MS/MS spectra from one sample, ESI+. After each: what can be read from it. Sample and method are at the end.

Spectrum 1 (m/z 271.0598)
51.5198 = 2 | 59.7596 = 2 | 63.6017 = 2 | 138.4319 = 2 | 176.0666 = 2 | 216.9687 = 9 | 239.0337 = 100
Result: Ion formula probably C15H11O5+. A better scan would help confirm this.

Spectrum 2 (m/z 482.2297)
69.0699 = 9 "C5H9+" | 81.0696 = 2 | 95.0855 = 4 | 97.0648 = 28 "C6H9O+" | 97.1012 = 11 "C7H13+" | 109.1012 = 4 | 111.1167 = 12 "C8H15+" | 121.1010 = 9 "C9H13+" | 123.1166 = 4 | 139.1116 = 44 "C9H15O+" | 175.1476 = 3 | 199.0155 = 100 "C9H8ClO3+" | 213.0312 = 5 "C10H10ClO3+" | 227.0468 = 3 | 237.0309 = 4 "C12H10ClO3+" | 265.0625 = 10 "C14H14ClO3+" | 267.0770 = 5 | 387.1720 = 4 "C23H28ClO3+"
Result: [M+NH4]+ of C25H33ClO6, probably CC(=O)OC(CC1(C)C(C)CCC(=O)C1C)C(C)=CCc1c(O)c(Cl)c(C)c(C=O)c1O. Likely class: Organooxygen compounds.
Structure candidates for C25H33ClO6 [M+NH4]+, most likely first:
0.75 CC(=O)OC(CC1(C)C(C)CCC(=O)C1C)C(C)=CCc1c(O)c(Cl)c(C)c(C=O)c1O
0.25 something else

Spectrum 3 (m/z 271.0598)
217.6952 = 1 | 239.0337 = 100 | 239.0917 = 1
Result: The ion is C15H11O5+.

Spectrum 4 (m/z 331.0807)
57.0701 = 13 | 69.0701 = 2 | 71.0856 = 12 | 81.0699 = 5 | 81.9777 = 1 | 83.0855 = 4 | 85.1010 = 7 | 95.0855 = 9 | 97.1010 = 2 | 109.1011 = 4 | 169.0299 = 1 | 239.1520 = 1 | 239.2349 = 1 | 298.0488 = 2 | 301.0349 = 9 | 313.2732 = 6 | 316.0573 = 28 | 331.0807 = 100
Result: Ion formula probably C17H15O7+.

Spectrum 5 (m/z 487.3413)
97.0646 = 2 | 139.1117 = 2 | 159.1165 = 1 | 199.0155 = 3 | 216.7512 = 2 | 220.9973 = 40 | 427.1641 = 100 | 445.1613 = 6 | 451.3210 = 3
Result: The ion is C30H47O5+. A better scan would help confirm this. Much of the strong signal is not assigned to this ion.
